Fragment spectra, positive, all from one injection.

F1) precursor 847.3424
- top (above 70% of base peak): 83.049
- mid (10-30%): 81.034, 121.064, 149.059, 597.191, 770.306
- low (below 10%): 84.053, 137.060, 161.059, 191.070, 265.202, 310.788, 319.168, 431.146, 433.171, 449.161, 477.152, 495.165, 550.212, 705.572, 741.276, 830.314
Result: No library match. Formula: undetermined. Low-mass fragments fit 83.049 C5H7O+, 81.034 C5H5O+. Eluted at 4.4 min.

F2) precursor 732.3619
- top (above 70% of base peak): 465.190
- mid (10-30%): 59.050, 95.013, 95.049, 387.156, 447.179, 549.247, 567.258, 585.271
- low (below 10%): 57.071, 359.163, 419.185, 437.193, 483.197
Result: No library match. Formula: undetermined. Low-mass fragments fit 95.013 C5H3O2+, 59.050 C3H7O+, 57.071 C4H9+. Eluted at 4.2 min.

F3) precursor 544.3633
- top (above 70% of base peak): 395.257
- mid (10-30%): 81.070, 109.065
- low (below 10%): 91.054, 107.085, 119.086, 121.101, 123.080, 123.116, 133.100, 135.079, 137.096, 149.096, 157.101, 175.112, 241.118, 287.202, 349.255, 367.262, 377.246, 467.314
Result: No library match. Formula: undetermined. Low-mass fragments fit 157.101 C12H13+, 121.101 C9H13+, 119.086 C9H11+, 107.085 C8H11+, 91.054 C7H7+, 81.070 C6H9+. Eluted at 4.6 min.

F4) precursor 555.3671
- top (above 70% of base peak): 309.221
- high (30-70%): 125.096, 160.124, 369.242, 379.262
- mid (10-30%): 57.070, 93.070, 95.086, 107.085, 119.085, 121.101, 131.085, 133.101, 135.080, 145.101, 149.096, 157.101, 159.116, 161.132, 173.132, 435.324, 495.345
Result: Ion formula C34H51O6+; adduct and structure open. A better scan would help confirm this. Eluted at 4.3 min.
Peak assignments: 495.345 C32H47O4+ loss of C2H4O2; 435.324 C30H43O2+; 379.262 C26H35O2+; 369.242 C24H33O3+; 309.221 C22H29O+; 173.132 C13H17+; 161.132 C12H17+; 160.124 C12H16+•; 159.116 C12H15+; 157.101 C12H13+; 149.096 C10H13O+; 145.101 C11H13+; 135.080 C9H11O+; 133.101 C10H13+; 131.085 C10H11+; 125.096 C8H13O+; 121.101 C9H13+; 119.085 C9H11+; 107.085 C8H11+; 95.086 C7H11+; 93.070 C7H9+; 57.070 C4H9+

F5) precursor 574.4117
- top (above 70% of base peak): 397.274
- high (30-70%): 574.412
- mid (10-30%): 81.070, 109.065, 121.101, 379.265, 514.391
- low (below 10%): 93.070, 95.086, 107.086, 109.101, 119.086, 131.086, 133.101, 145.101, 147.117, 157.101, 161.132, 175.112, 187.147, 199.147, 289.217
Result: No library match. Tentative formulas, best first: C34H56NO6+ (score 0.61, explains 95%). Assuming C34H56NO6+: fragment formulas: 514.391 C32H52NO4+, 397.274 C26H37O3+, 289.217 C19H29O2+, 199.147 C15H19+, 187.147 C14H19+, 175.112 C12H15O+, 161.132 C12H17+, 157.101 C12H13+, 147.117 C11H15+, 145.101 C11H13+, 133.101 C10H13+, 131.086 C10H11+, 121.101 C9H13+, 119.086 C9H11+, 109.101 C8H13+, 109.065 C7H9O+, 107.086 C8H11+, 95.086 C7H11+, 93.070 C7H9+, 81.070 C6H9+. Precursor loses C2H4O2 to 514.391. Eluted at 4.7 min.

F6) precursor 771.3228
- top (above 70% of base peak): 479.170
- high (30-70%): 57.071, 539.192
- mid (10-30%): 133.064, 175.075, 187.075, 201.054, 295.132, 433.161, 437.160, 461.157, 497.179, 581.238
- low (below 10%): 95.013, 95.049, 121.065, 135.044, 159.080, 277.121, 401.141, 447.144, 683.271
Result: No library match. Formula: undetermined. Low-mass fragments fit 95.049 C6H7O+, 95.013 C5H3O2+, 57.071 C4H9+. Eluted at 4.4 min.

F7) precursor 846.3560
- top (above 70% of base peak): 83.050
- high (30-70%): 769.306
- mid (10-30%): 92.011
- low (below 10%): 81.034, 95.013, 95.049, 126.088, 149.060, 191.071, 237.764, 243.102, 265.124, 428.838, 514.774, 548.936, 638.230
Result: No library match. Formula: undetermined. Low-mass fragments fit 95.013 C5H3O2+, 83.050 C5H7O+, 81.034 C5H5O+. Eluted at 4.4 min.

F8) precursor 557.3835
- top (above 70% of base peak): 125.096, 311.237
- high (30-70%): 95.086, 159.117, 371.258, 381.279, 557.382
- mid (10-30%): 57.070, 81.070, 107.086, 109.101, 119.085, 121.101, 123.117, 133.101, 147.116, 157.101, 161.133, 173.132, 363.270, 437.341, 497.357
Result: Ion formula probably C34H53O6+. Eluted at 4.4 min.
Peak assignments: 557.382 C34H53O6+ (precursor); 437.341 C30H45O2+; 381.279 C26H37O2+; 371.258 C24H35O3+; 363.270 C26H35O+; 311.237 C22H31O+; 173.132 C13H17+; 161.133 C12H17+; 159.117 C12H15+; 157.101 C12H13+; 147.116 C11H15+; 133.101 C10H13+; 125.096 C8H13O+; 123.117 C9H15+; 121.101 C9H13+; 119.085 C9H11+; 109.101 C8H13+; 107.086 C8H11+; 95.086 C7H11+; 81.070 C6H9+; 57.070 C4H9+

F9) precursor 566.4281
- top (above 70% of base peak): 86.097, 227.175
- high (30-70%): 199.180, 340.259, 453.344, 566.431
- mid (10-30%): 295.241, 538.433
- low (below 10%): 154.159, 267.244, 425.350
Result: Tentatively Viscumamide, CCC(C)C1NC(=O)C(CC(C)C)NC(=O)C(C(C)CC)NC(=O)C(CC(C)C)NC(=O)C(CC(C)C)NC1=O or a related isomer (C30H55N5O5, [M+H]+). Likely class: Carboxylic acids and derivatives. Eluted at 4.6 min.
Candidates for C30H55N5O5 [M+H]+, with the chance of each: CC(C)CC1NC(=O)C(CC(C)C)NC(=O)C(CC(C)C)NC(=O)C(CC(C)C)NC(=O)C(CC(C)C)NC1=O (19%); Viscumamide, CCC(C)C1NC(=O)C(CC(C)C)NC(=O)C(C(C)CC)NC(=O)C(CC(C)C)NC(=O)C(CC(C)C)NC1=O (13%); Clavatustide C, CCC(C)C1NC(=O)C(CC(C)C)NC(=O)C(CC(C)C)NC(=O)C(CC(C)C)NC(=O)C(C(C)CC)NC1=O (7%); Cyclo-(L-Ile-Leu-Leu-Leu-Leu), CCC(C)C1NC(=O)C(CC(C)C)NC(=O)C(CC(C)C)NC(=O)C(CC(C)C)NC(=O)C(CC(C)C)NC1=O (7%); none of these (54%)
Peak assignments: 566.431 C30H56N5O5+ (precursor); 538.433 C29H56N5O4+ loss of CO; 453.344 C24H45N4O4+; 340.259 C18H34N3O3+; 295.241 C22H31+; 267.244 C16H31N2O+; 227.175 C12H23N2O2+; 199.180 C11H23N2O+; 154.159 C10H20N+; 86.097 C5H12N+

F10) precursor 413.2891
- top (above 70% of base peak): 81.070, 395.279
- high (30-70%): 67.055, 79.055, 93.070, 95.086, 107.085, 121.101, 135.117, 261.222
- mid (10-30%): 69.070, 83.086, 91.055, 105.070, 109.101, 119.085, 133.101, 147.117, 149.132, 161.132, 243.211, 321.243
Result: Ion formula probably C23H41O6+. Eluted at 4.8 min.
Peak assignments: 395.279 C23H39O5+ loss of H2O; 321.243 C20H33O3+ loss of C3H8O3; 261.222 C18H29O+; 161.132 C12H17+; 149.132 C11H17+; 147.117 C11H15+; 135.117 C10H15+; 133.101 C10H13+; 121.101 C9H13+; 119.085 C9H11+; 109.101 C8H13+; 107.085 C8H11+; 105.070 C8H9+; 95.086 C7H11+; 93.070 C7H9+; 91.055 C7H7+; 83.086 C6H11+; 81.070 C6H9+; 79.055 C6H7+; 69.070 C5H9+; 67.055 C5H7+

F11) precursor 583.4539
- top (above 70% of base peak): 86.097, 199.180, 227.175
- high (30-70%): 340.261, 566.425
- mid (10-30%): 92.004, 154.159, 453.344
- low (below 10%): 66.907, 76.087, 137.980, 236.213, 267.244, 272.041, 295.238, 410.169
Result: Ion formula probably C30H59N6O5+. Eluted at 4.6 min.
Candidates for C30H55N5O5 [M+NH4]+, with the chance of each: Viscumamide, CCC(C)C1NC(=O)C(CC(C)C)NC(=O)C(C(C)CC)NC(=O)C(CC(C)C)NC(=O)C(CC(C)C)NC1=O (15%); CC(C)CC1NC(=O)C(CC(C)C)NC(=O)C(CC(C)C)NC(=O)C(CC(C)C)NC(=O)C(CC(C)C)NC1=O (5%); none of these (80%)
Peak assignments: 566.425 C30H56N5O5+ loss of NH3; 453.344 C24H45N4O4+; 295.238 C17H31N2O2+; 267.244 C16H31N2O+; 227.175 C12H23N2O2+; 199.180 C11H23N2O+; 154.159 C10H20N+; 86.097 C5H12N+

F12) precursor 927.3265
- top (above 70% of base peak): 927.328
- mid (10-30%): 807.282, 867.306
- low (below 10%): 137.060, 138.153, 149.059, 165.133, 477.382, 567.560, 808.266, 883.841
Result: Ion formula probably C44H56NaO20+. Eluted at 4.4 min.
Peak assignments: 927.328 C44H56NaO20+ (precursor); 149.059 C9H9O2+; 137.060 C8H9O2+

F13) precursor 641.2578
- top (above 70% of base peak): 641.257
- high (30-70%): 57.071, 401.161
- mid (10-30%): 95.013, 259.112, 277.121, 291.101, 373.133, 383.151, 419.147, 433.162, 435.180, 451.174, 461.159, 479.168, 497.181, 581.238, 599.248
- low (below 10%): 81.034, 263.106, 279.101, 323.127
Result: Ion formula probably C34H41O12+. Eluted at 4.3 min.
Peak assignments: 641.257 C34H41O12+ (precursor); 599.248 C32H39O11+ loss of C2H2O; 581.238 C32H37O10+ loss of C2H4O2; 497.181 C27H29O9+; 479.168 C27H27O8+; 461.159 C27H25O7+; 451.174 C26H27O7+; 435.180 C26H27O6+; 433.162 C26H25O6+; 419.147 C25H23O6+; 401.161 C22H25O7+; 383.151 C22H23O6+; 373.133 C13H25O12+; 323.127 C20H19O4+; 291.101 C19H15O3+; 279.101 C18H15O3+; 277.121 C19H17O2+; 263.106 C18H15O2+; 259.112 C19H15O+; 95.013 C5H3O2+; 81.034 C5H5O+; 57.071 C4H9+

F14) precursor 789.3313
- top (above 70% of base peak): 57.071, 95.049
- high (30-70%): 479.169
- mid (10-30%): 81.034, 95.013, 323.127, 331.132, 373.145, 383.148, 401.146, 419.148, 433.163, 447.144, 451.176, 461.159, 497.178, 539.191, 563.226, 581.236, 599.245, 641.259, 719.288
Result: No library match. Formula: undetermined. Low-mass fragments fit 95.013 C5H3O2+, 81.034 C5H5O+, 57.071 C4H9+. Eluted at 4.3 min.

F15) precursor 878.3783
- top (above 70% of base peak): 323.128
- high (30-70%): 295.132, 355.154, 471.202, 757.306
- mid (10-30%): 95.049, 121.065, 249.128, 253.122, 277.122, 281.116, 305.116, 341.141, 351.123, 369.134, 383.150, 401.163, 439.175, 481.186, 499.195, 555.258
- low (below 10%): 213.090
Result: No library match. Formula: undetermined. Low-mass fragments fit 95.049 C6H7O+. Eluted at 4.7 min.

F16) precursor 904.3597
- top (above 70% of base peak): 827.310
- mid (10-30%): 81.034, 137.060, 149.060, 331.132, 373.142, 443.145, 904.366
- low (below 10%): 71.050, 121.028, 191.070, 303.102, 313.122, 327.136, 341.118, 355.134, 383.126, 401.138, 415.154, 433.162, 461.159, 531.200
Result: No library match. Formula: undetermined. Low-mass fragments fit 81.034 C5H5O+, 71.050 C4H7O+. Eluted at 4.7 min.

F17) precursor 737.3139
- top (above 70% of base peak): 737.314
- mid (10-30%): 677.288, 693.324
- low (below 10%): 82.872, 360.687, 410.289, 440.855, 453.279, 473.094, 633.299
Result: Ion formula probably C38H50NaO13+. Eluted at 4.6 min.
Peak assignments: 737.314 C38H50NaO13+ (precursor); 693.324 C37H50NaO11+ loss of CO2; 633.299 C35H46NaO9+

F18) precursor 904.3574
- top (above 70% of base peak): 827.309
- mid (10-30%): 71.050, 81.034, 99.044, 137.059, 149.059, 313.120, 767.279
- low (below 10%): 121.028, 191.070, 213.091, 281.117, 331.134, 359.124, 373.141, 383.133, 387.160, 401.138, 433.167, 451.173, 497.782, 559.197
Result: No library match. Formula: undetermined. Low-mass fragments fit 81.034 C5H5O+, 71.050 C4H7O+. Eluted at 4.3 min.

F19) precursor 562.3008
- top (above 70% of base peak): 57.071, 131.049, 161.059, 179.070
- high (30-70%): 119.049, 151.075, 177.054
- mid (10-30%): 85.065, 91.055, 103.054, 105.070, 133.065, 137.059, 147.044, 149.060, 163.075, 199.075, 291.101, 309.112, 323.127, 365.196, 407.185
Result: Ion formula probably C30H44NO9+. Eluted at 4.3 min.
Candidates for C30H40O9 [M+NH4]+, with the chance of each: COc1cc(C(O)C(COC(=O)CC(C)C)Oc2ccc(C=CCOC(=O)CC(C)C)cc2OC)ccc1O (14%); none of these (86%)
Peak assignments: 365.196 C20H29O6+; 309.112 C19H17O4+; 291.101 C19H15O3+; 199.075 C13H11O2+; 179.070 C10H11O3+; 177.054 C10H9O3+; 163.075 C10H11O2+; 161.059 C10H9O2+; 151.075 C9H11O2+; 149.060 C9H9O2+; 147.044 C9H7O2+; 137.059 C8H9O2+; 133.065 C9H9O+; 131.049 C9H7O+; 119.049 C8H7O+; 105.070 C8H9+; 103.054 C8H7+; 91.055 C7H7+; 85.065 C5H9O+; 57.071 C4H9+

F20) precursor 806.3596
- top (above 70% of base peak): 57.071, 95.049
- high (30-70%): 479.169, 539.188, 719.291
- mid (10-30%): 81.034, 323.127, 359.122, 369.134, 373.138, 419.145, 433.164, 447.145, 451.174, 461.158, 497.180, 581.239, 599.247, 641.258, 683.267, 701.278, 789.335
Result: Ion formula probably C40H56NO16+. Eluted at 4.3 min.
Peak assignments: 789.335 C40H53O16+ loss of NH3; 719.291 C36H47O15+ loss of C4H9NO; 701.278 C36H45O14+; 641.258 C34H41O12+; 599.247 C32H39O11+; 581.239 C32H37O10+; 539.188 C29H31O10+; 497.180 C27H29O9+; 479.169 C27H27O8+; 451.174 C26H27O7+; 433.164 C26H25O6+; 419.145 C32H19O+; 373.138 C16H23NO9+•; 369.134 C21H21O6+; 359.122 C15H21NO9+•; 323.127 C20H19O4+; 95.049 C6H7O+; 81.034 C5H5O+; 57.071 C4H9+

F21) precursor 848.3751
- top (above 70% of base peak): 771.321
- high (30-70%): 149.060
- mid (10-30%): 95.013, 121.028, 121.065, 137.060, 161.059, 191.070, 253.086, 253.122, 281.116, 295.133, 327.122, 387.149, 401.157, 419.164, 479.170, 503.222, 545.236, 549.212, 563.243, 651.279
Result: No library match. Formula: undetermined. Low-mass fragments fit 95.013 C5H3O2+. Eluted at 4.5 min.

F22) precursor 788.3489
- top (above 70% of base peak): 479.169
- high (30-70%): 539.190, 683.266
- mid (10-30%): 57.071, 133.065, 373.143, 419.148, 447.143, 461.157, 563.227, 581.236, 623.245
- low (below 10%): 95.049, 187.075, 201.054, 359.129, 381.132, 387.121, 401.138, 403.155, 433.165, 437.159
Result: Ion formula probably C40H54NO15+. Eluted at 4.4 min.
Peak assignments: 683.266 C36H43O13+; 623.245 C34H39O11+; 581.236 C32H37O10+; 563.227 C32H35O9+; 539.190 C29H31O10+; 479.169 C27H27O8+; 461.157 C27H25O7+; 447.143 C26H23O7+; 437.159 C25H25O7+; 433.165 C26H25O6+; 419.148 C25H23O6+; 403.155 C25H23O5+; 401.138 C25H21O5+; 387.121 C24H19O5+; 381.132 C22H21O6+; 373.143 C24H21O4+; 359.129 C23H19O4+; 201.054 C12H9O3+; 187.075 C12H11O2+; 133.065 C9H9O+; 95.049 C6H7O+; 57.071 C4H9+

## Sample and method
Acquired on: LTQ Orbitrap
Study design: A set of pure natural compounds isolated from various plant species by a company, run as standards for MS/MS spectral library building. No experimental comparison is designed.
Preparation in this study: Pure compounds analysed by LC-MS/MS on an LTQ Orbitrap in positive ion mode.
Material: pure plant-isolated natural compound
Run type: standard
Method: LTQ Orbitrap, positive mode
Data set: MSMS-Chooser-[PF078-Stds-01]
